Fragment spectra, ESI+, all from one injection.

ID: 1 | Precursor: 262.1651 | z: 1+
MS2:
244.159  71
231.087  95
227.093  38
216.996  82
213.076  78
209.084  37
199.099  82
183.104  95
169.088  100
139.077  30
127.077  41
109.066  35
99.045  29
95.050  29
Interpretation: Ion formula probably C12H24NO5+. A better scan would help confirm this. Observed at 0.8 min.

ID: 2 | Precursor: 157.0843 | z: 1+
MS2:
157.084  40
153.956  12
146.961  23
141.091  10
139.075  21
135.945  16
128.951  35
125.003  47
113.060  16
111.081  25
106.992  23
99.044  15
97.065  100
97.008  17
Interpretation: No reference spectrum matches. Formula: undetermined. Low-mass fragments fit 141.091 C8H13O2+, 113.060 C6H9O2+, 111.081 C7H11O+, 99.044 C5H7O2+. Observed at 0.8 min.

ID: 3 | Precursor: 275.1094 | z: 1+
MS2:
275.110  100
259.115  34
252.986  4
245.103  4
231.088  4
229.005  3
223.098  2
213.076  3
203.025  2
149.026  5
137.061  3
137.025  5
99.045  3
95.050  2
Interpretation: Ion formula probably C10H20NaO7+. A better scan would help confirm this. Observed at 0.9 min.

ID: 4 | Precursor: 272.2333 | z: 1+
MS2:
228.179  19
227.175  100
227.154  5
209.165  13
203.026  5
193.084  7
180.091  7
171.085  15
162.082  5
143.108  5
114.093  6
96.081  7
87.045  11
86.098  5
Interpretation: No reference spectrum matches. Formula candidates: C14H30N3O2+ 0.09. Neutral losses: C2H7N to 227.175. Low-mass fragments fit 96.081 C6H10N+, 87.045 C4H7O2+. Observed at 0.9 min.

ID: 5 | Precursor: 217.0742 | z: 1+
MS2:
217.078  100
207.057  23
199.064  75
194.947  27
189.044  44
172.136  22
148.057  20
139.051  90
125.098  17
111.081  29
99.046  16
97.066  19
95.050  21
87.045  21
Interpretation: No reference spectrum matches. Formula: undetermined. Neutral losses: H2O to 199.064, C2H4 to 189.044. Low-mass fragments fit 111.081 C7H11O+, 95.050 C6H7O+. Observed at 1.0 min.

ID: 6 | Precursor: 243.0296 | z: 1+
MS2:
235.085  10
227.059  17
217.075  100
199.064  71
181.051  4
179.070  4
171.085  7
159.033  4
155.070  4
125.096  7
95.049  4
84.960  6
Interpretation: Likely iron adduct ion: FeC7H13N3O3+. Observed at 1.0 min.

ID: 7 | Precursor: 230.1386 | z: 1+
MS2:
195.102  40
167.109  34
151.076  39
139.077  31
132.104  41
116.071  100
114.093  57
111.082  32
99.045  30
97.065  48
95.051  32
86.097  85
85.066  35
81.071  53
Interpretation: C11H20NO4+; most likely C11H19NO4 as [M+H]+. No structure assigned. Observed at 1.2 min.

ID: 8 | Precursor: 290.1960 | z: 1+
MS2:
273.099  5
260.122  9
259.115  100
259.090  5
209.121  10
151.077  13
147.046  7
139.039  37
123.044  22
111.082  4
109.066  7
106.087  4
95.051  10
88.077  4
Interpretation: Ion formula probably C14H28NO5+. A better scan would help confirm this. Much of the strong signal is not assigned to this ion. Observed at 1.2 min.

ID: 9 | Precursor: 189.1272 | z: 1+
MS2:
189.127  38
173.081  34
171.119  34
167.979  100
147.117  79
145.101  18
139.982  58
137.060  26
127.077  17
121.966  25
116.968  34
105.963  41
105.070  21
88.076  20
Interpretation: Ion formula probably C13H17O+. A better scan would help confirm this. Much of the strong signal is not assigned to this ion. Observed at 1.2 min.

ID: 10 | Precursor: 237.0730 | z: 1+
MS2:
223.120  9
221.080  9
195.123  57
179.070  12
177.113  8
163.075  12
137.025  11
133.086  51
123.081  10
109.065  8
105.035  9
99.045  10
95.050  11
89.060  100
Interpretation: C10H14NaO5+; most likely C10H14O5 as [M+Na]+. No structure assigned. A better scan would help confirm this. Observed at 1.2 min.
Fragment ions: m/z 89.060 C4H9O2+; m/z 95.050 C6H7O+; m/z 99.045 C5H7O2+; m/z 109.065 C7H9O+; m/z 133.086 C6H13O3+; m/z 163.075 C10H11O2+ (loss of H3NaO3); m/z 179.070 C10H11O3+ (loss of H3NaO2)

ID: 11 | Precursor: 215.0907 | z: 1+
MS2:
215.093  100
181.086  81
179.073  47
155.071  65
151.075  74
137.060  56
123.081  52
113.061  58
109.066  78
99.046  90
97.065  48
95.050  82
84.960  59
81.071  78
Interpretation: Ion formula C10H15O5+; adduct and structure open. A better scan would help confirm this. Observed at 1.2 min.

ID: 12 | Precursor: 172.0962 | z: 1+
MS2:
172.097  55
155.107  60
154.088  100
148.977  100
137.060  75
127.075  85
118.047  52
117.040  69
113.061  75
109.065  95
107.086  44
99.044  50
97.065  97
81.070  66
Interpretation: Ion formula probably C8H14NO3+. Another ion of the same compound would help confirm this. Observed at 1.3 min.

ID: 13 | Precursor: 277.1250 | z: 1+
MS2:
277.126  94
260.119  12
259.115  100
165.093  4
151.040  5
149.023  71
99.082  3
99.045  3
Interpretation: C10H22NaO7+; most likely C10H22O7 as [M+Na]+. No structure assigned. A better scan would help confirm this. Observed at 1.3 min.
Fragment ions: m/z 259.115 C10H20NaO6+ (loss of H2O); m/z 277.126 precursor

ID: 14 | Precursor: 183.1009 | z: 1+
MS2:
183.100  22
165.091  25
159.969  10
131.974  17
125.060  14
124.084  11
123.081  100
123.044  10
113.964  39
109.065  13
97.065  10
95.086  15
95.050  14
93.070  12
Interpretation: C10H15O3+; most likely C10H14O3 as [M+H]+. No structure assigned. Observed at 1.3 min.
Fragment ions: m/z 93.070 C7H9+ (loss of C3H6O3); m/z 95.050 C6H7O+ (loss of C4H8O2); m/z 95.086 C7H11+ (loss of C3H4O3); m/z 97.065 C6H9O+ (loss of C4H6O2); m/z 109.065 C7H9O+ (loss of C3H6O2); m/z 123.044 C7H7O2+ (loss of C3H8O); m/z 125.060 C7H9O2+ (loss of C3H6O); m/z 165.091 C10H13O2+ (loss of H2O); m/z 183.100 precursor

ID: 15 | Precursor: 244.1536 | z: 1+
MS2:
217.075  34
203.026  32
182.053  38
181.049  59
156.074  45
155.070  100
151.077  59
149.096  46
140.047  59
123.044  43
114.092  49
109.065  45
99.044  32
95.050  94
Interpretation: Ion formula C12H22NO4+; adduct and structure open. Observed at 1.4 min.

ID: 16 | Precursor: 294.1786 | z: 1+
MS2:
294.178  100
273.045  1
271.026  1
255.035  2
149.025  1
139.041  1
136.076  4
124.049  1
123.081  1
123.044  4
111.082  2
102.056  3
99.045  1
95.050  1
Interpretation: Ion formula C13H25N3NaO3+; adduct and structure open. Another ion of the same compound would help confirm this. Observed at 1.5 min.

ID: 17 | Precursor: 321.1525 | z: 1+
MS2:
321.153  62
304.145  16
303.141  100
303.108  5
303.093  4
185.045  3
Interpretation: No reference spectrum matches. Formula candidates: C18H25O3S+ 0.09. Observed at 1.5 min.

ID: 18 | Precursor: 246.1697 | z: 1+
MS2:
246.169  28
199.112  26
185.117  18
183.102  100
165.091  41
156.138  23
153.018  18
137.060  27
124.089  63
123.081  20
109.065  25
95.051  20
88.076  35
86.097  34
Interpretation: Ion formula C12H24NO4+; adduct and structure open. Observed at 1.6 min.

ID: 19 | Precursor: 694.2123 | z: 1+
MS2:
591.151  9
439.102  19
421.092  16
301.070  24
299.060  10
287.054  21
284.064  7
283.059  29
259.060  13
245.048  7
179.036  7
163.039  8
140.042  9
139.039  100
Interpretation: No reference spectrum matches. Formula: undetermined. Low-mass fragments fit 139.039 C7H7O3+. Observed at 1.6 min.

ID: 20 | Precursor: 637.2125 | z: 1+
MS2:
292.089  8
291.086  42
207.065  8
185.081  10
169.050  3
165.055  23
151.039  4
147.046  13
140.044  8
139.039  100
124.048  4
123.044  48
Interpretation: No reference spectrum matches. Formula: undetermined. Low-mass fragments fit 139.039 C7H7O3+, 123.044 C7H7O2+. Observed at 1.8 min.

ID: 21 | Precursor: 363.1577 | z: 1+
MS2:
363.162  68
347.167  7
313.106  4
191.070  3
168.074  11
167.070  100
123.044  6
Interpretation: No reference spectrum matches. Formula candidates: C15H27N2O6S+ 0.31. Low-mass fragments fit 123.044 C7H7O2+. Observed at 1.8 min.

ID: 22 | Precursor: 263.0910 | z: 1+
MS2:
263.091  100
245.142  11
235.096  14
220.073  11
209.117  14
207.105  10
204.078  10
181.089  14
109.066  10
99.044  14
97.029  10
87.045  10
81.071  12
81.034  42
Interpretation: Ion formula probably C14H15O5+. A better scan would help confirm this. Observed at 1.9 min.

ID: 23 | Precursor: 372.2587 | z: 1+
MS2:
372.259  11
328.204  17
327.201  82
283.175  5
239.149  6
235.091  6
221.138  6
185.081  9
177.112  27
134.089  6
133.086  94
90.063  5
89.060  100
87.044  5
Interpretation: C16H38NO8+; most likely C16H34O8 as [M+NH4]+. No structure assigned. Class: Organooxygen compounds. Observed at 1.9 min.
Candidates for C16H34O8 [M+NH4]+, with the chance of each: CCOCCOCCOCCOCCOCCOCCOCCO, p=30%; CCC(O)COCCOCCOCCOCCOCCOCCO, p=5%; none of these, p=65%
Fragment ions: m/z 87.044 C4H7O2+; m/z 89.060 C4H9O2+; m/z 133.086 C6H13O3+; m/z 177.112 C8H17O4+; m/z 185.081 C9H13O4+; m/z 239.149 C10H23O6+; m/z 283.175 C12H27O7+ (loss of C4H11NO); m/z 327.201 C14H31O8+ (loss of C2H7N); m/z 372.259 precursor

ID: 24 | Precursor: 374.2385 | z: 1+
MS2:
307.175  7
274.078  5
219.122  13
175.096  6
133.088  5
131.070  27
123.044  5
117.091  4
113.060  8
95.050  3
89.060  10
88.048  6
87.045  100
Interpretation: Ion formula probably C15H36NO9+. Observed at 2.0 min.
Candidates for C15H32O9 [M+NH4]+, with the chance of each: COC(O)COCCOCCOCCOCCOCCOCCO, p=41%; none of these, p=59%
Fragment ions: m/z 87.045 C4H7O2+; m/z 89.060 C4H9O2+; m/z 113.060 C6H9O2+; m/z 123.044 C7H7O2+; m/z 131.070 C6H11O3+; m/z 175.096 C8H15O4+; m/z 307.175 C14H27O7+ (loss of CH9NO2)

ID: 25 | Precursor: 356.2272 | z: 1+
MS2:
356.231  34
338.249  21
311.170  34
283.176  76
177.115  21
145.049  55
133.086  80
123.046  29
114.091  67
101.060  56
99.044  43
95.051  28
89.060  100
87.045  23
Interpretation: Ion formula probably C15H34NO8+. A better scan would help confirm this. Observed at 2.1 min.
Fragment ions: m/z 89.060 C4H9O2+; m/z 99.044 C5H7O2+; m/z 101.060 C5H9O2+; m/z 133.086 C6H13O3+; m/z 145.049 C6H9O4+; m/z 177.115 C11H15NO+•; m/z 283.176 C12H27O7+ (loss of C3H7NO); m/z 311.170 C13H27O8+ (loss of C2H7N); m/z 356.231 precursor

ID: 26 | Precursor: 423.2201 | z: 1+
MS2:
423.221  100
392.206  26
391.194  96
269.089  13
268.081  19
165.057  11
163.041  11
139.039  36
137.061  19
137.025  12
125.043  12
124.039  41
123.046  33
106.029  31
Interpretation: Ion formula probably C17H36NaO10+. Another ion of the same compound would help confirm this. Observed at 2.1 min.

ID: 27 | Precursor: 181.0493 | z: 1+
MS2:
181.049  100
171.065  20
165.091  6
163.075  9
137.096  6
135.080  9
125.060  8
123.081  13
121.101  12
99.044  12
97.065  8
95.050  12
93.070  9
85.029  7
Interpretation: Ion formula C9H9O4+; adduct and structure open. May be an in-source fragment. Observed at 2.1 min.

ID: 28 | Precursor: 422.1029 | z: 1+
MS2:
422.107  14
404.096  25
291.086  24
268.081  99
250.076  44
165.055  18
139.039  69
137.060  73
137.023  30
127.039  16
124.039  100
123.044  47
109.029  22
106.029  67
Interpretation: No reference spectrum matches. Formula candidates: C23H17FNO6+ 0.15. Low-mass fragments fit 139.039 C7H7O3+, 127.039 C6H7O3+, 124.039 C6H6NO2+, 123.044 C7H7O2+, 109.029 C6H5O2+. Observed at 2.2 min.

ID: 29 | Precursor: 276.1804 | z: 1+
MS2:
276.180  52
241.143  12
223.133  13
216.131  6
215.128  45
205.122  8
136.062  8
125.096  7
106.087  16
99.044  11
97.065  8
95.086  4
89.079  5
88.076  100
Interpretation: Ion formula probably C13H26NO5+. A better scan would help confirm this. Observed at 2.2 min.
Candidates for C13H25NO5 [M+H]+, with the chance of each: O=C(O)CCCCCCCC(=O)N(CCO)CCO (in silico), p=5%; O=C(O)CCCCCCCC(=O)OCCNCCO (in silico), p=5%; none of these, p=90%
Fragment ions: m/z 88.076 C4H10NO+; m/z 95.086 C7H11+; m/z 97.065 C6H9O+; m/z 99.044 C5H7O2+; m/z 106.087 C4H12NO2+; m/z 205.122 C13H17O2+ (loss of H9NO3); m/z 215.128 C11H19O4+ (loss of C2H7NO); m/z 223.133 C13H19O3+ (loss of 2 H2O + NH3); m/z 241.143 C13H21O4+ (loss of H2O + NH3); m/z 276.180 precursor

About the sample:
Listed for the study as a whole: Homo sapiens, environmental samples
Mass spectrometer: Orbitrap (Q-Exactive)
Study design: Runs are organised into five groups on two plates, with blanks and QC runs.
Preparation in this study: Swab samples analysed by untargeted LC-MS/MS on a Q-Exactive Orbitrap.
Material: swab
